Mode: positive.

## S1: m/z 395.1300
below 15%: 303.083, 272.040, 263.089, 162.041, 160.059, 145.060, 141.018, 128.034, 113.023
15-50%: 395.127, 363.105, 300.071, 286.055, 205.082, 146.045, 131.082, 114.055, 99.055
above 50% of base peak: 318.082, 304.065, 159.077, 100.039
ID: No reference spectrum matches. Candidate ion formulas, none certain: C14H23N2O11+, score 0.75. If right, neutral C14H22N2O11, [M+H]+. If C14H23N2O11+: fragment formulas: 363.105 C13H19N2O10+, 318.082 C12H16NO9+, 304.065 C11H14NO9+, 303.083 C11H15N2O8+, 300.071 C12H14NO8+, 286.055 C11H12NO8+, 205.082 C7H13N2O5+, 159.077 C6H11N2O3+, 146.045 C5H8NO4+, 145.060 C5H9N2O3+, 141.018 C6H5O4+, 131.082 C5H11N2O2+, 128.034 C5H6NO3+, 114.055 C5H8NO2+, 113.023 C5H5O3+, 100.039 C4H6NO2+, 99.055 C4H7N2O+. Precursor loses CH4O to 363.105, C3H9NO2 to 304.065, C5H8O4 to 263.089. RT = 0.6 min

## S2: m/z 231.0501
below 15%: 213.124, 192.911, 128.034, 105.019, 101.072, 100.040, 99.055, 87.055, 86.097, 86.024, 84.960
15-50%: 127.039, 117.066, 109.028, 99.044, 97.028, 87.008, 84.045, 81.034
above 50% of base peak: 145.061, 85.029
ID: Composition C9H11O7+; not identified further. RT = 0.6 min.
Candidates, with the chance of each: O=C(O)CC(=O)OCC1OC(O)C(O)C(O)C1O as [M+H-2H2O]+, p=0.49; O=C1CC(=O)OC2C(O)C(O)OC(CO1)C2O as [M+H-H2O]+, p=0.09; something else, p=0.42
Peaks: 81.034: C5H5O+ (loss of C4H6O6); 85.029: C4H5O2+ (loss of C5H6O5); 87.008: C3H3O3+ (loss of C6H8O4); 97.028: C5H5O2+ (loss of C4H6O5); 99.044: C5H7O2+ (loss of C4H4O5); 105.019: C3H5O4+ (loss of C6H6O3); 109.028: C6H5O2+ (loss of C3H6O5); 127.039: C6H7O3+ (loss of C3H4O4)

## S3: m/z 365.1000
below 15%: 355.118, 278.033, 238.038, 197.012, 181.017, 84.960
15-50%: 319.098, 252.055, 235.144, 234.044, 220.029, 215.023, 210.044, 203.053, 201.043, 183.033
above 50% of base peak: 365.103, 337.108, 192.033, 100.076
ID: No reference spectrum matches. Candidate ion formulas, none certain: C13H21N2O8S+, score 0.24. Fragments with one fitting formula: 100.076 C5H10NO+. RT = 0.7 min

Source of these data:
Source: Zea mays
Instrument: Q-Exactive
Preparation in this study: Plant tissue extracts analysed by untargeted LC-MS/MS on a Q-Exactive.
Material: root
Time: time point T4
Treatment: uninoculated control
Dataset: Corn Time Laps II
